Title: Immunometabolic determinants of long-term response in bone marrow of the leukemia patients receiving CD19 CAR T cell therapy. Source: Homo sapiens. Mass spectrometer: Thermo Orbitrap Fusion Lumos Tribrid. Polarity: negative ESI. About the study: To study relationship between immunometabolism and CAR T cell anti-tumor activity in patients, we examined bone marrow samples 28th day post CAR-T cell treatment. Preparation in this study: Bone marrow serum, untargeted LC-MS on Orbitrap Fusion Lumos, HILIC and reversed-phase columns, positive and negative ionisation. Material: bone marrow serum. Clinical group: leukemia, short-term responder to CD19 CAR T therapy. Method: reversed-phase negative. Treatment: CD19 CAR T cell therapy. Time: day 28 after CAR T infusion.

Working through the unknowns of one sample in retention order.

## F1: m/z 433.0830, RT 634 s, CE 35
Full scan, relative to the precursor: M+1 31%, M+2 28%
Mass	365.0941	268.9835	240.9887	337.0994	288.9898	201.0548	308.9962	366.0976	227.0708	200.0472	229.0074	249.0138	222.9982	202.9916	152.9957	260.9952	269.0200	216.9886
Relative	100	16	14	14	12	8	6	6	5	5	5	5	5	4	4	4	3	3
ann	C22H18ClO3- (CHNaO2 lost)	-	C10H6ClO5-	-	-	C12H9O3-	-	-	C14H11O3-	-	-	-	-	-	-	-	-	-
Assignment: Likely Atovaquone, O=C1C(=O)c2ccccc2C(O)=C1C1CCC(c2ccc(Cl)cc2)CC1 (C22H19ClO3, [M-H+HCOONa]-). Likely class: Naphthalenes. Another ion of the same compound would help confirm this.

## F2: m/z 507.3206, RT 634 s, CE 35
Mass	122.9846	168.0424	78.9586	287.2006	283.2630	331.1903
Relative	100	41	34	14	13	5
ann	C2H4O4P-	C4H11NO4P-	O3P-	-	C18H35O2-	-
Assignment: Tentatively CCCCCCCCCCCCCCCC(=O)NC(COP(=O)([O-])OCC[N+](C)(C)C)C(=O)O or a related isomer (C24H49N2O7P, [M-H]-). The spectrum may be mixed.
Ranked candidates for C24H49N2O7P [M-H]-: CCCCCCCCCCCCCCCC(=O)NC(COP(=O)([O-])OCC[N+](C)(C)C)C(=O)O, p=47%; none of these, p=53%

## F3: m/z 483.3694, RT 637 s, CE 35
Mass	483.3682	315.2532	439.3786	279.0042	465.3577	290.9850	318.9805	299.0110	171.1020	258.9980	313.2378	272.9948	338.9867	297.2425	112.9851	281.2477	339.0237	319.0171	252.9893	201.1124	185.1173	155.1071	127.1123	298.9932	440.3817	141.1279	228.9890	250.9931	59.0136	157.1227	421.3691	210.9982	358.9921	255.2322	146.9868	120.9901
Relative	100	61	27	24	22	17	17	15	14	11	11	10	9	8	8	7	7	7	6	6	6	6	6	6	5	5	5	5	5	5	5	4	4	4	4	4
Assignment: C28H51O6-; most likely C28H52O6 as [M-H]-. No structure assigned. The spectrum may be mixed.

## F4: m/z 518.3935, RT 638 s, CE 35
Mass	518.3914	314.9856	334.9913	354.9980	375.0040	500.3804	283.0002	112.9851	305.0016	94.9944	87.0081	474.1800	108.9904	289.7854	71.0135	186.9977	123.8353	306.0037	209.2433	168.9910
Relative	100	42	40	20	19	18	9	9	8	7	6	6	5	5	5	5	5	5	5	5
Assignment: Composition C32H53O5-; not identified further. The selected precursor is its M+1 isotope peak. The spectrum may be mixed.

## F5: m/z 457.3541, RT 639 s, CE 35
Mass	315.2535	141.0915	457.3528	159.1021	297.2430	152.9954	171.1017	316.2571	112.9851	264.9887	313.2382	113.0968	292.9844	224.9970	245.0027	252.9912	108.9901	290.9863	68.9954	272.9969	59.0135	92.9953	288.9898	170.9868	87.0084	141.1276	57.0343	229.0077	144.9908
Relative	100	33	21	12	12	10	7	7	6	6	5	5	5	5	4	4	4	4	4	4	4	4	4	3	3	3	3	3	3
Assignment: Tentative composition C26H49O6-. The spectrum may be mixed.

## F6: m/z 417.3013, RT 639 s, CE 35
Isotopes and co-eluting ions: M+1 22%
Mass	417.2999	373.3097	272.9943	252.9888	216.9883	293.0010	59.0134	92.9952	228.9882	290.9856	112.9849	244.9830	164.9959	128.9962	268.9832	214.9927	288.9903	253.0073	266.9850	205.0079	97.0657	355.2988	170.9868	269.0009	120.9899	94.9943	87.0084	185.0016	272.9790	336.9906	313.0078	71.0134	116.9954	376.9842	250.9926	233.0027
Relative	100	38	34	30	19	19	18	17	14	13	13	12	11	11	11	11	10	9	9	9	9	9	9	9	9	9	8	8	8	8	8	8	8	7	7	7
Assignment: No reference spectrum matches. No confident formula. Neutral losses: CO2 to 373.3097.

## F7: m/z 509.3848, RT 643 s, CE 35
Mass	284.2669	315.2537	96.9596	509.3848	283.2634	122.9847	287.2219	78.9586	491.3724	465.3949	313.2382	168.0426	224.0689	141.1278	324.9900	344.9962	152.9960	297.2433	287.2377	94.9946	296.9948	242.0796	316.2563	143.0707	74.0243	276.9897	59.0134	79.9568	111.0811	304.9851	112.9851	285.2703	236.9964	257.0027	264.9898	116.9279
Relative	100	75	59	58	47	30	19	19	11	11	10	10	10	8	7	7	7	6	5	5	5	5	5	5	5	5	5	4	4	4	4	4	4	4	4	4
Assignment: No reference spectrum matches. No confident formula. The spectrum may be mixed.

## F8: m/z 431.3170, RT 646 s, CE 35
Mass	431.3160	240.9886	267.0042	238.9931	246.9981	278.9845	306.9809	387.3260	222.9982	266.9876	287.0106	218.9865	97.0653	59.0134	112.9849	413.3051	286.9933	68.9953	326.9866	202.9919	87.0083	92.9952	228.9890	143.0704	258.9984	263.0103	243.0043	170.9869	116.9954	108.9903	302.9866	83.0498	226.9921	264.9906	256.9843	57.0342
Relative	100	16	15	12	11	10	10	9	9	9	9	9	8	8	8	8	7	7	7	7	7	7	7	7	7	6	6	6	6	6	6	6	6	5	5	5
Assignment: Tentative composition C27H43O4-. This spectrum alone may not be enough to confirm it. The spectrum may be mixed.

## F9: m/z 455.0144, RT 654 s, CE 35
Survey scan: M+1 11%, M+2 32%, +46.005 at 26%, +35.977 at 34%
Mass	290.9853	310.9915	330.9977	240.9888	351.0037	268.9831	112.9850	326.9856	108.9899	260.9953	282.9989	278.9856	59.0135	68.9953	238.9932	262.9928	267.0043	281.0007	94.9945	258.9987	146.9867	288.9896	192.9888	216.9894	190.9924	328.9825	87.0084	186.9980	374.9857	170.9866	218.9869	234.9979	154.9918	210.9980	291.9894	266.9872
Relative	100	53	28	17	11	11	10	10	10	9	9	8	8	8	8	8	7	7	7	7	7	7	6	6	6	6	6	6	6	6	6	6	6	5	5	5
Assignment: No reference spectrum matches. No confident formula.

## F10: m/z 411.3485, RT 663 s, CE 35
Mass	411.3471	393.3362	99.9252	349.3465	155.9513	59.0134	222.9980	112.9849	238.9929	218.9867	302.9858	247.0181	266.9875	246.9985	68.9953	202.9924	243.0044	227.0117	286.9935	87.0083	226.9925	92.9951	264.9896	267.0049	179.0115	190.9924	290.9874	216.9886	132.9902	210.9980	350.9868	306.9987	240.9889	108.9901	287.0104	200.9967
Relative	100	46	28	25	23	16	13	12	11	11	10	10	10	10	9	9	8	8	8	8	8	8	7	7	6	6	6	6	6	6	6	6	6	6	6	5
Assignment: C25H47O4-; most likely C25H48O4 as [M-H]-. No structure assigned. The spectrum may be mixed.

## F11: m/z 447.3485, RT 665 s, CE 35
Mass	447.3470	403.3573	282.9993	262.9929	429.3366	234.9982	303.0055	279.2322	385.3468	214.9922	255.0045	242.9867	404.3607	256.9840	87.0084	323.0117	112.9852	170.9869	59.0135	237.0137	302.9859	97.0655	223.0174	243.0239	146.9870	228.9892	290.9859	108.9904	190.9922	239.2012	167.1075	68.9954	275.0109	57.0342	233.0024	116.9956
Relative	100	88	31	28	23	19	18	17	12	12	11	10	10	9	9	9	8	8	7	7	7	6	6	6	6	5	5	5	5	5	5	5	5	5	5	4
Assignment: A weak lead: FA 28:4;O2, C28H48O4, [M-H]-. The spectrum may be mixed.

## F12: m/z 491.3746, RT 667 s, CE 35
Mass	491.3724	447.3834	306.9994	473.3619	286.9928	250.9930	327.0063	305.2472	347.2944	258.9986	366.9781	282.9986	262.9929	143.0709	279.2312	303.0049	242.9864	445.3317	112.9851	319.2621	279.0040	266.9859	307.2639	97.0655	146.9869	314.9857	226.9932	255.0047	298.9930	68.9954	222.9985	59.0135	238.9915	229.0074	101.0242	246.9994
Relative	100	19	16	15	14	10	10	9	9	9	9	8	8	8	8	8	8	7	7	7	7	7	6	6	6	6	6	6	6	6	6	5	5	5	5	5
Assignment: Tentative composition C30H51O5-. The spectrum may be mixed.

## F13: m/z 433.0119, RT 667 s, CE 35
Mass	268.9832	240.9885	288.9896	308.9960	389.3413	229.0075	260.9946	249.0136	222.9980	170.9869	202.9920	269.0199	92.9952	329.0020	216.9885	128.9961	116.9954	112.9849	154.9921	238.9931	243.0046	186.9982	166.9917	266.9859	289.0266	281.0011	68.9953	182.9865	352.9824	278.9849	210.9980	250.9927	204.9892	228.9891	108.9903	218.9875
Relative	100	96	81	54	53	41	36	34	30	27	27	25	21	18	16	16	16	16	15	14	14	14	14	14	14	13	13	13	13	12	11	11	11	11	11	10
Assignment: Reads as metal adduct ion. The spectrum may be mixed.

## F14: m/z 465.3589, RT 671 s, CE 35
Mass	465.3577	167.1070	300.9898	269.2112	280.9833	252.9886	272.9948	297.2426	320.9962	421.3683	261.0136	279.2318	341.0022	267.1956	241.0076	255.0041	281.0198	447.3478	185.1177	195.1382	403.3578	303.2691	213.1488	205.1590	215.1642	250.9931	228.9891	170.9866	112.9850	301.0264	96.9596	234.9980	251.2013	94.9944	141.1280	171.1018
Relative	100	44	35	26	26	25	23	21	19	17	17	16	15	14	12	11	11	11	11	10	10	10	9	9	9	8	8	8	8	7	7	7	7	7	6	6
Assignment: C28H49O5-; most likely C28H50O5 as [M-H]-. No structure assigned. The spectrum may be mixed.

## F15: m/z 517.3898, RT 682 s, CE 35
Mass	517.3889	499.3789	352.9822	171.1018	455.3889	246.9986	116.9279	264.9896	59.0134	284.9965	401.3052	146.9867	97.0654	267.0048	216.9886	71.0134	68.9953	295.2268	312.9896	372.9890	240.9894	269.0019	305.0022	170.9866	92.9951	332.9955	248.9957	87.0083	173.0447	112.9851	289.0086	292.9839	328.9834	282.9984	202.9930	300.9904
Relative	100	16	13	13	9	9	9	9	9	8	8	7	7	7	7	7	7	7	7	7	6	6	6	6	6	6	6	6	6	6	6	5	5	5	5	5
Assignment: Tentative composition C32H53O5-. The spectrum may be mixed.

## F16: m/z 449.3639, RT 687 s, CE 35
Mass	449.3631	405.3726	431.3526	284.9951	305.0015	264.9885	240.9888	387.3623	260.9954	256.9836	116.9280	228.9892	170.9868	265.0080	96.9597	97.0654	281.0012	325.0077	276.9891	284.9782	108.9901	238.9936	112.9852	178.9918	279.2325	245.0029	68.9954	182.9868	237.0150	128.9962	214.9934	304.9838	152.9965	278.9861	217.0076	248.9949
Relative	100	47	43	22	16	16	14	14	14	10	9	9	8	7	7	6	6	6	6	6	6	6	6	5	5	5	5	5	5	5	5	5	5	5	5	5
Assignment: Composition C28H49O4-; not identified further. The spectrum may be mixed.
